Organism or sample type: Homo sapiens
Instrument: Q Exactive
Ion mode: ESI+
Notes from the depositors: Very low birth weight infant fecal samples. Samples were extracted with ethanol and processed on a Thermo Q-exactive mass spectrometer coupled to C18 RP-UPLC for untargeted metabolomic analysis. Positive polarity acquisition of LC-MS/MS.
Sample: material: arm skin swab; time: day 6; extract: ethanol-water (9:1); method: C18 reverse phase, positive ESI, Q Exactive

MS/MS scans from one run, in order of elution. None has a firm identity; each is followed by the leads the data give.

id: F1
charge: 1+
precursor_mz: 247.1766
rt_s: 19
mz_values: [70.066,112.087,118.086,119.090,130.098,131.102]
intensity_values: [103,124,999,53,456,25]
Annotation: Fragments with one fitting formula: 118.086 C5H12NO2+, 70.066 C4H8N+. Tentative formulas, best first: C10H23N4O3+, score 0.48.

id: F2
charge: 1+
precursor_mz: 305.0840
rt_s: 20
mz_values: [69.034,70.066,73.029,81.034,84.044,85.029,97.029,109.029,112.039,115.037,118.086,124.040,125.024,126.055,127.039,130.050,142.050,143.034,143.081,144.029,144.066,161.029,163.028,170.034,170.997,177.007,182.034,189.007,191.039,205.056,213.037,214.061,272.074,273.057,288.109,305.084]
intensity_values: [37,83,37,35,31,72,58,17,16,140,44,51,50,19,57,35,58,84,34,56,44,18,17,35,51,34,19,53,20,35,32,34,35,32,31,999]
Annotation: Neutral losses: CH4O to 273.057. Fragments with one fitting formula: 144.066 C6H10NO3+, 143.081 C6H11N2O2+, 142.050 C6H8NO3+, 130.050 C5H8NO3+, 127.039 C6H7O3+, 118.086 C5H12NO2+, 112.039 C5H6NO2+, 85.029 C4H5O2+, 84.044 C4H6NO+, 73.029 C3H5O2+, 70.066 C4H8N+, 69.034 C4H5O+. Commonly read as 84.044 (glutamate or glutamine fragment), 70.066 (proline immonium), though other structures fit.

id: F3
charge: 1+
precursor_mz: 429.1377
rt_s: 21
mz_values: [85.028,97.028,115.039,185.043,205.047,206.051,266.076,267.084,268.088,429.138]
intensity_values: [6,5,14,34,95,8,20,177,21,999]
ann: [null,null,"C5H7O3+","C6H10NaO5+","C9H10NaO4+",null,"C11H15NaO6+•","C11H16NaO6+ loss of C6H10O5",null,"C17H26NaO11+ (precursor)"]
Annotation: Tentatively COc1cc(C(O)C(O)CO)cc(OC)c1OC1OC(CO)C(O)C(O)C1O or a related isomer (C17H26O11, [M+Na]+). Class: Organooxygen compounds.
Possible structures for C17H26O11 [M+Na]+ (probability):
  COc1cc(C(O)C(O)CO)cc(OC)c1OC1OC(CO)C(O)C(O)C1O 0.69
  something else 0.31

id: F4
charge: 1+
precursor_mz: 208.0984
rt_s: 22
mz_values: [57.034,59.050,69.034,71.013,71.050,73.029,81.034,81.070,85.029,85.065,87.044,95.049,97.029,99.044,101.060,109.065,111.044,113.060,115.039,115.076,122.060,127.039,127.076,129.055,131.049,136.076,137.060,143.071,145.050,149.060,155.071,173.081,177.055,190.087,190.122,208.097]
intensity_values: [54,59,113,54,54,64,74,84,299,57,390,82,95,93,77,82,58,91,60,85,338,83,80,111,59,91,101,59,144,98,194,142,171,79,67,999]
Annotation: Fragments with one fitting formula: 115.039 C5H7O3+, 87.044 C4H7O2+, 85.065 C5H9O+, 85.029 C4H5O2+, 81.070 C6H9+, 73.029 C3H5O2+, 71.050 C4H7O+, 71.013 C3H3O2+, 69.034 C4H5O+, 59.050 C3H7O+, 57.034 C3H5O+.

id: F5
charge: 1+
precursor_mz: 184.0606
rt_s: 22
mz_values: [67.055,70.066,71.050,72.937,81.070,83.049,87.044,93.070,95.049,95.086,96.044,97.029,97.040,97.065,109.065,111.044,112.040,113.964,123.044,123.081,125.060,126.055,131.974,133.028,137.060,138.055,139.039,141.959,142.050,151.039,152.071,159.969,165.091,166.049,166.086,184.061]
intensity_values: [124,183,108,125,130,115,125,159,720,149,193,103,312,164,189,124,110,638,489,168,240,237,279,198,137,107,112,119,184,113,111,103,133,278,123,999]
ann: ["C5H7+ loss of C3H3NO4","C4H8N+ loss of C4H2O4","C4H7O+ loss of C4H3NO3",null,"C6H9+ loss of C2HNO4","C5H7O+ loss of C3H3NO3","C4H7O2+ loss of C4H3NO2","C7H9+ loss of CHNO4","C6H7O+ loss of C2H3NO3",null,"C5H6NO+ loss of C3H4O3","C5H5O2+ loss of C3H5NO2",null,"C6H9O+ loss of C2HNO3","C7H9O+ loss of CHNO3","C6H7O2+ loss of C2H3NO2","C5H6NO2+ loss of C3H4O2",null,"C7H7O2+ loss of CH3NO2",null,"C7H9O2+ loss of CHNO2","C6H8NO2+ loss of C2H2O2",null,null,null,"C7H8NO2+ loss of CH2O2","C7H7O3+ loss of CH3NO",null,"C6H8NO3+ loss of C2H2O",null,null,null,null,"C8H8NO3+ loss of H2O",null,"C8H10NO4+ (precursor)"]
Annotation: Ion formula probably C8H10NO4+.

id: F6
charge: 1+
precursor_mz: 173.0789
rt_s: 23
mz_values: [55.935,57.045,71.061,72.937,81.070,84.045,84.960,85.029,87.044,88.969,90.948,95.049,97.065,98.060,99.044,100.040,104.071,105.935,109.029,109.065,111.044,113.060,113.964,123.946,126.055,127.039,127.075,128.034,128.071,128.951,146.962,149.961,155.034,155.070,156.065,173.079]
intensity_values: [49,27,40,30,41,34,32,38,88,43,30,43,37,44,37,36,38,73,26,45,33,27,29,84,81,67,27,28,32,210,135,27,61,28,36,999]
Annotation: Ion formula probably C6H14NaO4+. A better scan would help confirm this.

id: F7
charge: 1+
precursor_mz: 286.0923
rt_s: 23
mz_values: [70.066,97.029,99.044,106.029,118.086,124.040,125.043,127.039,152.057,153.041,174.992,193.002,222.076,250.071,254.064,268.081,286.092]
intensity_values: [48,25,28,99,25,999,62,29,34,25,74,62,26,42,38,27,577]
ann: ["C4H8N+",null,null,"C6H4NO+ loss of C6H12O6",null,"C6H6NO2+ loss of C6H10O5",null,null,null,null,null,null,null,"C12H12NO5+ loss of 2 H2O",null,null,"C12H16NO7+ (precursor)"]
Annotation: Likely formula C12H15NO7 ([M+H]+, ion C12H16NO7+).

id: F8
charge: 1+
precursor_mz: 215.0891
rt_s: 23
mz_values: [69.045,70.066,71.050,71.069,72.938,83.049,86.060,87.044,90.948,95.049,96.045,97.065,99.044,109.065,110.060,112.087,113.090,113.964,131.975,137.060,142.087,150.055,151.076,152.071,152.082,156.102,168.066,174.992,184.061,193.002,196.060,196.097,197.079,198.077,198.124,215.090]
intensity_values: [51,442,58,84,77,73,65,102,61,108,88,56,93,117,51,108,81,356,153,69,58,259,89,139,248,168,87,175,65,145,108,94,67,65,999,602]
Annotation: Fragments with one fitting formula: 87.044 C4H7O2+, 86.060 C4H8NO+, 71.050 C4H7O+, 70.066 C4H8N+, 69.045 C3H5N2+. Commonly read as 70.066 (proline immonium), though other structures fit.

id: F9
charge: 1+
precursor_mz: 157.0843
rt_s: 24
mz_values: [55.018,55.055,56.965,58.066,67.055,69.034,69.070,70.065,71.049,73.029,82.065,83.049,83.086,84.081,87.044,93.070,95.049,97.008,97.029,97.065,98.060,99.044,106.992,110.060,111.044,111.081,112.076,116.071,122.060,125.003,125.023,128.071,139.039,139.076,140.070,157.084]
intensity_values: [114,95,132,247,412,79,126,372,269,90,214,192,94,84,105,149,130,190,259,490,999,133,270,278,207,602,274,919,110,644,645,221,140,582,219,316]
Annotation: Fragments with one fitting formula: 116.071 C5H10NO2+, 93.070 C7H9+, 87.044 C4H7O2+, 84.081 C5H10N+, 83.086 C6H11+, 82.065 C5H8N+, 73.029 C3H5O2+, 69.070 C5H9+, 69.034 C4H5O+.

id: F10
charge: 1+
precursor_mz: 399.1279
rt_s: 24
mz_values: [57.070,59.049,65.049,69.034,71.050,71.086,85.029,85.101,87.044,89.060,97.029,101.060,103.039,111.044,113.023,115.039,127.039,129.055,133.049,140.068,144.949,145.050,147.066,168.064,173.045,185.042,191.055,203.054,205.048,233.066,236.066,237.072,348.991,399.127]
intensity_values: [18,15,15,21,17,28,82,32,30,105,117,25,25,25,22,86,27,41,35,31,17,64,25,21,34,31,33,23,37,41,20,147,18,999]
ann: ["C4H9+","C3H7O+",null,"C4H5O+","C4H7O+","C5H11+","C4H5O2+","C6H13+","C4H7O2+","C4H9O2+","C5H5O2+","C5H9O2+","C4H7O3+","C6H7O2+","C5H5O3+","C5H7O3+","C6H7O3+","C6H9O3+","C5H9O4+",null,null,"C6H9O4+","C6H11O4+",null,"C7H9O5+","C6H10NaO5+","C7H11O6+","C6H12NaO6+ loss of C10H12O4","C9H10NaO4+ loss of C7H14O6","C9H13O7+ loss of C7H11NaO3","C10H13NaO5+•","C10H14NaO5+ loss of C6H10O5",null,"C16H24NaO10+ (precursor)"]
Annotation: Ion formula probably C16H24NaO10+.

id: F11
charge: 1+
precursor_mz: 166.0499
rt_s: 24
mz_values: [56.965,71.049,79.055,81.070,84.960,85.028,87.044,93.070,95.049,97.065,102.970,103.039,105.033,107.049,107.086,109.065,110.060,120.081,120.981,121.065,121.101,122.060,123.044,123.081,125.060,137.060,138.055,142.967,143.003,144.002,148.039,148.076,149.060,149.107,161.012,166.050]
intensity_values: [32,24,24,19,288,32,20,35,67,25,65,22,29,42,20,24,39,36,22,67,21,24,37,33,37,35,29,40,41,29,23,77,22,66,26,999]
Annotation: Likely formula C8H7NO3 ([M+H]+, ion C8H8NO3+).

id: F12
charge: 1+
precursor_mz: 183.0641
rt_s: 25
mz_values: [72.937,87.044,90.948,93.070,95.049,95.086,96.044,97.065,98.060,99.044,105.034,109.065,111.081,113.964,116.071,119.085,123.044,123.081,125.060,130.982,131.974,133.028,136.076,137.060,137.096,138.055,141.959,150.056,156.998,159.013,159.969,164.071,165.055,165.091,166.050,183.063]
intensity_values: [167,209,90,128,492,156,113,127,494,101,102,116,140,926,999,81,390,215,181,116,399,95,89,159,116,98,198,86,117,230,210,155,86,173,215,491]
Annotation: The ion is C9H11O4+. A better scan would help confirm this. Some main peaks are unassigned, so the spectrum may be mixed.

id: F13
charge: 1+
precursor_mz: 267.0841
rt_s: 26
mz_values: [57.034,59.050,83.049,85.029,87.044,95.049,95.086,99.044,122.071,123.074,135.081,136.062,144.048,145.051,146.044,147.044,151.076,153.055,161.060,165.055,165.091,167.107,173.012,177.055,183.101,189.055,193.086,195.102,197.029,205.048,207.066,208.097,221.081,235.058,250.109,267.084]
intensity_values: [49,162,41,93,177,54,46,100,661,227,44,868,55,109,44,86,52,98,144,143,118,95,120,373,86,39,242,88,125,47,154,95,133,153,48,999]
ann: ["C3H5O+","C3H7O+","C5H7O+ loss of C6H9NaO5","C4H5O2+ loss of C7H11NaO4","C4H7O2+ loss of C7H9NaO4","C6H7O+ loss of C5H9NaO5","C7H11+ loss of C4H5NaO6","C5H7O2+ loss of C6H9NaO4",null,null,"C9H11O+ loss of C2H5NaO5",null,null,null,null,"C9H7O2+ loss of C2H9NaO4","C9H11O2+ loss of C2H5NaO4","C8H9O3+ loss of C3H7NaO3","C10H9O2+ loss of CH7NaO4","C9H9O3+ loss of C2H7NaO3","C10H13O2+ loss of CH3NaO4",null,null,"C10H9O3+ loss of CH7NaO3","C10H15O3+ loss of CHNaO3","C11H9O3+ loss of H7NaO3","C11H13O3+ loss of H3NaO3",null,null,"C9H10NaO4+ loss of C2H6O2","C11H11O4+ loss of H5NaO2",null,null,"C10H12NaO5+ loss of CH4O",null,"C11H16NaO6+ (precursor)"]
Annotation: Ion formula probably C11H16NaO6+. A better scan would help confirm this.

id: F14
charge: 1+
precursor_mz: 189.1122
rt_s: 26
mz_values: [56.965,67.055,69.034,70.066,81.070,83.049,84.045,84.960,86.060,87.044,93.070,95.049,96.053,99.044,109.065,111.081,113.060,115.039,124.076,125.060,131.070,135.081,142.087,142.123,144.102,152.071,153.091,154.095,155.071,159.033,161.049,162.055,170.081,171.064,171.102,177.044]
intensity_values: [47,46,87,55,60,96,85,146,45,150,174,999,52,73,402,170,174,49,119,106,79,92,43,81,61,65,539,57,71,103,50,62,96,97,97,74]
ann: [null,"C5H7+ loss of C4H10O4","C4H5O+ loss of C5H12O3",null,"C6H9+ loss of C3H8O4","C5H7O+ loss of C4H10O3",null,null,null,"C4H7O2+ loss of C5H10O2","C7H9+ loss of C2H8O4","C6H7O+ loss of C3H10O3",null,"C5H7O2+ loss of C4H10O2","C7H9O+ loss of C2H8O3","C7H11O+ loss of C2H6O3","C6H9O2+ loss of C3H8O2","C5H7O3+ loss of C4H10O",null,"C7H9O2+ loss of C2H8O2","C6H11O3+ loss of C3H6O","C9H11O+ loss of 3 H2O",null,null,null,null,"C9H13O2+ loss of 2 H2O",null,"C8H11O3+ loss of CH6O",null,null,null,null,null,"C9H15O3+ loss of H2O",null]
Annotation: Likely formula C9H16O4 ([M+H]+, ion C9H17O4+).

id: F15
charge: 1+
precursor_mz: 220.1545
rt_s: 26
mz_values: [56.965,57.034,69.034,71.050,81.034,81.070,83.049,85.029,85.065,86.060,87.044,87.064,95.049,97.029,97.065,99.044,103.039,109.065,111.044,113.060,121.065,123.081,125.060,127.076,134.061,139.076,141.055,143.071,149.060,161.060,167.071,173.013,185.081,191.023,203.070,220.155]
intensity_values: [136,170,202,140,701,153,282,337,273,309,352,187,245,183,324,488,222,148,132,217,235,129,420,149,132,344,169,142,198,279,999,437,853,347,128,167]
ann: [null,"C3H5O+ loss of C7H17NO3","C4H5O+ loss of C6H17NO3","C4H7O+ loss of C6H15NO3","C5H5O+ loss of C5H17NO3","C6H9+ loss of C4H13NO4","C5H7O+ loss of C5H15NO3","C4H5O2+ loss of C6H17NO2","C5H9O+ loss of C5H13NO3",null,"C4H7O2+ loss of C6H15NO2",null,"C6H7O+ loss of C4H15NO3","C5H5O2+ loss of C5H17NO2","C6H9O+ loss of C4H13NO3","C5H7O2+ loss of C5H15NO2","C4H7O3+ loss of C6H15NO","C7H9O+ loss of C3H13NO3","C6H7O2+ loss of C4H15NO2","C6H9O2+ loss of C4H13NO2","C8H9O+ loss of C2H13NO3",null,"C7H9O2+ loss of C3H13NO2","C7H11O2+ loss of C3H11NO2",null,"C8H11O2+ loss of C2H11NO2",null,"C7H11O3+ loss of C3H11NO",null,null,null,null,null,null,null,"C10H22NO4+ (precursor)"]
Annotation: Ion formula probably C10H22NO4+. A better scan would help confirm this.

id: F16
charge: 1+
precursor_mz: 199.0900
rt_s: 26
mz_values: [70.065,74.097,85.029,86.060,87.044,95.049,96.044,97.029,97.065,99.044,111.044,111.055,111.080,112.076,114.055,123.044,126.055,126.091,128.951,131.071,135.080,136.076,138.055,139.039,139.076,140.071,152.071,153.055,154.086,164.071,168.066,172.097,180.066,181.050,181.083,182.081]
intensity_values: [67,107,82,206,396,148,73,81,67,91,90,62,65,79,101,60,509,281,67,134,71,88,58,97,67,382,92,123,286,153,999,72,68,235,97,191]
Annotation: Fragments with one fitting formula: 111.055 C5H7N2O+, 86.060 C4H8NO+, 74.097 C4H12N+, 70.065 C4H8N+.
